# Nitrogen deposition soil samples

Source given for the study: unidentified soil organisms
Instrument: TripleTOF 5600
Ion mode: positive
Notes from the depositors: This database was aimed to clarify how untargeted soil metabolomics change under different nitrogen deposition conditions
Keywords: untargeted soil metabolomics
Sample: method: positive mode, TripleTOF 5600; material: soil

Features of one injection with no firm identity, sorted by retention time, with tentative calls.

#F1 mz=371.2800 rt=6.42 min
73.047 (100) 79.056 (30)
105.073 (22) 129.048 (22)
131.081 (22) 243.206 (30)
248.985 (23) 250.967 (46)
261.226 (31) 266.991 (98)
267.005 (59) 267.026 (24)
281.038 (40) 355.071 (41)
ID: Tentative composition C21H39O5+. This scan alone may not settle the call. Much of the strong signal is not assigned to this ion.

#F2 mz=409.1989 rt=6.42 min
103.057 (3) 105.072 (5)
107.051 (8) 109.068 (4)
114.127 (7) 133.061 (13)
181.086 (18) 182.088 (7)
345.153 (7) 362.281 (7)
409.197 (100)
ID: The ion is C23H30NaO5+. Another ion of the same compound would help confirm this.

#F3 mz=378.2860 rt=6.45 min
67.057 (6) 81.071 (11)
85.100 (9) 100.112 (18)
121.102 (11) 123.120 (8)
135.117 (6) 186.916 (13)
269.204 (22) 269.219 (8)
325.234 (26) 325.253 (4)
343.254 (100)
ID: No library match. No formula scored well. Small ions: 135.117 C10H15+, 121.102 C9H13+, 100.112 C6H14N+, 81.071 C6H9+.

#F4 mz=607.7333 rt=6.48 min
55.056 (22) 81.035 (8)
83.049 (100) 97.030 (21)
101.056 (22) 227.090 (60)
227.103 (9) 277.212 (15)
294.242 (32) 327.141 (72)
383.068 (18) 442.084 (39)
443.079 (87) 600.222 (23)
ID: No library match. No formula scored well. Small ions: 97.030 C5H5O2+, 81.035 C5H5O+, 55.056 C4H7+.

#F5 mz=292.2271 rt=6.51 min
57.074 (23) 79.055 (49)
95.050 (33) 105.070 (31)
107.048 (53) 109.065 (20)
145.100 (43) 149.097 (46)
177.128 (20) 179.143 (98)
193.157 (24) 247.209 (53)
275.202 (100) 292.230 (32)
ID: Ion C18H30NO2+, likely [M+H]+ of C18H29NO2; structure open.
Assigned peaks: 79.055: C6H7+; 95.050: C6H7O+; 105.070: C8H9+; 107.048: C7H7O+; 109.065: C7H9O+; 145.100: C11H13+; 149.097: C10H13O+; 177.128: C12H17O+; 179.143: C12H19O+; 193.157: C13H21O+ (C5H9NO lost); 275.202: C18H27O2+ (NH3 lost); 292.230: C18H30NO2+ precursor

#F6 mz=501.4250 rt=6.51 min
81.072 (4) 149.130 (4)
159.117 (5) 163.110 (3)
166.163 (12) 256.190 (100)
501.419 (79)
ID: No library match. Formula candidates: C28H57N2O5+ (score 0.15, explains 61%).

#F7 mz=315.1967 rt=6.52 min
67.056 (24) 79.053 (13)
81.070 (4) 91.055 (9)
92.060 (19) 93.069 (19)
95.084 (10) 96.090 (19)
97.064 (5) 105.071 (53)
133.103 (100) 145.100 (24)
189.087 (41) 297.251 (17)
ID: Tentative composition C20H27O3+. This scan alone may not settle the call.
Assigned peaks: 81.070: C6H9+; 91.055: C7H7+; 93.069: C7H9+; 97.064: C6H9O+; 105.071: C8H9+; 133.103: C10H13+

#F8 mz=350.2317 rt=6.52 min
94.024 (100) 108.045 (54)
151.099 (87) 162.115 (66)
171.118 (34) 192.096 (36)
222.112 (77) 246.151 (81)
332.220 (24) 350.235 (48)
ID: Tentative composition C20H32NO4+.
Assigned peaks: 108.045: C6H6NO+; 171.118: C13H15+; 222.112: C12H16NO3+; 246.151: C15H20NO2+; 332.220: C20H30NO3+ (H2O lost); 350.235: C20H32NO4+ precursor

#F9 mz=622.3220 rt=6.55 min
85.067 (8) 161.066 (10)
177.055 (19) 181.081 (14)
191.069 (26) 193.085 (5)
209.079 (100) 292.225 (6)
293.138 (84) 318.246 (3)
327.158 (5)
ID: The ion is C32H48NO11+.
Assigned peaks: 177.055: C10H9O3+; 191.069: C11H11O3+; 193.085: C11H13O3+; 293.138: C16H21O5+; 327.158: C20H23O4+

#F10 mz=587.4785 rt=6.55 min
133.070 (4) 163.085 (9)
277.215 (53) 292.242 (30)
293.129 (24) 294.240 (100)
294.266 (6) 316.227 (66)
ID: The ion is C36H63N2O4+. Another ion of the same compound would help confirm this.
Assigned peaks: 277.215: C18H29O2+; 316.227: C20H30NO2+

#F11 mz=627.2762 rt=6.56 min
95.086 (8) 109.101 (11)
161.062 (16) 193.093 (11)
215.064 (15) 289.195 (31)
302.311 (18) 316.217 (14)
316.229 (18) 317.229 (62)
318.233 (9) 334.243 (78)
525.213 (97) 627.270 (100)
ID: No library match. No formula scored well. Small ions: 109.101 C8H13+, 95.086 C7H11+.

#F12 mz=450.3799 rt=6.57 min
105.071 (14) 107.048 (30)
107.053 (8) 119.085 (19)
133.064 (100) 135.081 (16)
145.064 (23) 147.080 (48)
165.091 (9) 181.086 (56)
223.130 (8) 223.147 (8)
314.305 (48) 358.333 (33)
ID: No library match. Formula candidates: C24H52NO6+ (score 0.61, explains 88%). Under C24H52NO6+: assigned ions: 358.333 C21H44NO3+, 314.305 C19H40NO2+, 181.086 C10H13O3+, 165.091 C10H13O2+, 147.080 C10H11O+, 145.064 C10H9O+, 135.081 C9H11O+, 133.064 C9H9O+, 119.085 C9H11+, 107.048 C7H7O+, 105.071 C8H9+.

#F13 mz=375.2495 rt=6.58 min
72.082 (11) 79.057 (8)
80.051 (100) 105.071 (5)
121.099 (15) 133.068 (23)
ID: Tentative composition C21H36NaO4+. Another ion of the same compound would help confirm this. Much of the strong signal is not assigned to this ion.

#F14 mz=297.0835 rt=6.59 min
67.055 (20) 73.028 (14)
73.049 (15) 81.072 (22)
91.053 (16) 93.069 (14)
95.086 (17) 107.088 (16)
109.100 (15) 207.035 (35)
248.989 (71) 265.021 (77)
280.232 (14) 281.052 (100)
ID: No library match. No formula scored well. Small ions: 95.086 C7H11+, 73.028 C3H5O2+, 67.055 C5H7+.

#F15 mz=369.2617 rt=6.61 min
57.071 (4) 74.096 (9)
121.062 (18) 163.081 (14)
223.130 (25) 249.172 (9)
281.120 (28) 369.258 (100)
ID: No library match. No formula scored well. Small ions: 74.096 C4H12N+, 57.071 C4H9+.

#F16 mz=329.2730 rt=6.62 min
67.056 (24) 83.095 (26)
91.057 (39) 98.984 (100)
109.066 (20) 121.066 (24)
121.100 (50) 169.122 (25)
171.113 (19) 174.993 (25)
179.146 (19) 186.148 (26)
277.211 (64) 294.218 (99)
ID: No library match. No formula scored well.

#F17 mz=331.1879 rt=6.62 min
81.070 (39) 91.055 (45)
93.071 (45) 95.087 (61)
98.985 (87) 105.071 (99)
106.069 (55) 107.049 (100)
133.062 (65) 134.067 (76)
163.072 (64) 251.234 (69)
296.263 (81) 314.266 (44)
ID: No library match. No formula scored well. Small ions: 93.071 C7H9+, 91.055 C7H7+.

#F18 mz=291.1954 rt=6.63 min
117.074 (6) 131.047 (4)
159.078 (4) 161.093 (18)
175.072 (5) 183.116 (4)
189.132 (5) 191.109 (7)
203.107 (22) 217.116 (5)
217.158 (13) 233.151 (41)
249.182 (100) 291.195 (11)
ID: The ion is C18H27O3+. This scan alone may not settle the call. Much of the strong signal is not assigned to this ion.

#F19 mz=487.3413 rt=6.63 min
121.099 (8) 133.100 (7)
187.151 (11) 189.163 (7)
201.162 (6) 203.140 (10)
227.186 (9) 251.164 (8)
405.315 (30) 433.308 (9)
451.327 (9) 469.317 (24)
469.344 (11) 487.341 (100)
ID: The ion is C30H47O5+.

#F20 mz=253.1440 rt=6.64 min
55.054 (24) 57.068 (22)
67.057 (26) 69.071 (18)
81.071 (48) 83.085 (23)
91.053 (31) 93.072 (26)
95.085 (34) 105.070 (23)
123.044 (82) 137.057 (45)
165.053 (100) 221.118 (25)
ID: Ion C14H21O4+, likely [M+H]+ of C14H20O4; structure open.
Assigned peaks: 55.054: C4H7+; 69.071: C5H9+; 81.071: C6H9+; 83.085: C6H11+; 91.053: C7H7+; 95.085: C7H11+; 105.070: C8H9+; 123.044: C7H7O2+; 221.118: C13H17O3+ (CH4O lost)

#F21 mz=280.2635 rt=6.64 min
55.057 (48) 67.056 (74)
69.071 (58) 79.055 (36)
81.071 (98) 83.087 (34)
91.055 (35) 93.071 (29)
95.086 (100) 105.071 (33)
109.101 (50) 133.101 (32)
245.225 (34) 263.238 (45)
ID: The ion is C18H34NO+. Class: Fatty Acyls.
Assigned peaks: 69.071: C5H9+; 79.055: C6H7+; 81.071: C6H9+; 83.087: C6H11+; 91.055: C7H7+; 93.071: C7H9+; 95.086: C7H11+; 105.071: C8H9+; 109.101: C8H13+; 133.101: C10H13+; 245.225: C18H29+ (H2O + NH3 lost); 263.238: C18H31O+ (NH3 lost)

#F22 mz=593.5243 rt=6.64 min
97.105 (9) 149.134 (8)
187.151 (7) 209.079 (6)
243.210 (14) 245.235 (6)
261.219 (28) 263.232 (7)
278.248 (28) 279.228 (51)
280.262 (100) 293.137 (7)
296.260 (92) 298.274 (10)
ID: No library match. Formula candidates: C36H69N2O4+ (score 0.48, explains 79%).

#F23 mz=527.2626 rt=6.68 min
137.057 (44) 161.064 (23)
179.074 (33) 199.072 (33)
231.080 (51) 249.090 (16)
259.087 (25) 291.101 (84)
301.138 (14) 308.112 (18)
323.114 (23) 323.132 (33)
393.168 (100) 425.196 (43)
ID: Ion C30H39O8+, likely [M+H]+ of C30H38O8; structure open. This scan alone may not settle the call.
Assigned peaks: 231.080: C17H11O+; 249.090: C17H13O2+; 291.101: C19H15O3+; 323.114: C16H19O7+; 393.168: C24H25O5+; 425.196: C25H29O6+
Ranked candidates for C30H38O8 [M+H]+: COc1cc(C2Oc3c(OC)cc(C=CCOC(=O)CC(C)C)cc3C2COC(=O)CC(C)C)ccc1O 0.27; something else 0.73

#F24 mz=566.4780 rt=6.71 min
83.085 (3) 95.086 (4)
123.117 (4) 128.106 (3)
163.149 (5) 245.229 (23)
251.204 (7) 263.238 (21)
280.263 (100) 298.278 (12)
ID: Tentative composition C34H64NO5+.
Assigned peaks: 163.149: C12H19+; 263.238: C18H31O+; 280.263: C18H34NO+

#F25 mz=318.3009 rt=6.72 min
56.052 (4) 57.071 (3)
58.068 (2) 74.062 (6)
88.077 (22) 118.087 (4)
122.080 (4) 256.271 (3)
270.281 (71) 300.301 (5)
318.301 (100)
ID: [M+H]+ of C18H39NO3; a weak lead is N,N-bis(2-hydroxyethyl)tetradecan-1-amine oxide, CCCCCCCCCCCCCC[N+]([O-])(CCO)CCO or something close to it.
Assigned peaks: 57.071: C4H9+; 88.077: C4H10NO+; 118.087: C5H12NO2+; 122.080: C4H12NO3+; 270.281: C17H36NO+ (CH4O2 lost); 318.301: C18H40NO3+ precursor
Ranked candidates for C18H39NO3 [M+H]+: N,N-bis(2-hydroxyethyl)tetradecan-1-amine oxide, CCCCCCCCCCCCCC[N+]([O-])(CCO)CCO 0.67; something else 0.33

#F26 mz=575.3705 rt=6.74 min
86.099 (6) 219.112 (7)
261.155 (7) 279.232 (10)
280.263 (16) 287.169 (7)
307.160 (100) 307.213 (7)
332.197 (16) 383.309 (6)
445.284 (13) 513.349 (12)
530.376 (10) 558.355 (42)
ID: Tentative composition C32H56KO6+. Another ion of the same compound would help confirm this. Much of the strong signal is not assigned to this ion.

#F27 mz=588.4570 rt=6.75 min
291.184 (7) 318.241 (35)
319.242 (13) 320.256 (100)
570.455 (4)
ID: Tentative composition C34H63NNaO5+. Another ion of the same compound would help confirm this.

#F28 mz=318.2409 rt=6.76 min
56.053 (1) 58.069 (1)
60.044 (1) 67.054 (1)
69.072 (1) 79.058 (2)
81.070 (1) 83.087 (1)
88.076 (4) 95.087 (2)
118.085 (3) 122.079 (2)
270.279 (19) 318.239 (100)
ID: The ion is C18H33NNaO2+. Another ion of the same compound would help confirm this.

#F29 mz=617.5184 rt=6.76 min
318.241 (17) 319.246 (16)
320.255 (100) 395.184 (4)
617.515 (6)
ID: Tentative composition C36H70N2NaO4+.
Assigned peaks: 320.255: C18H35NNaO2+
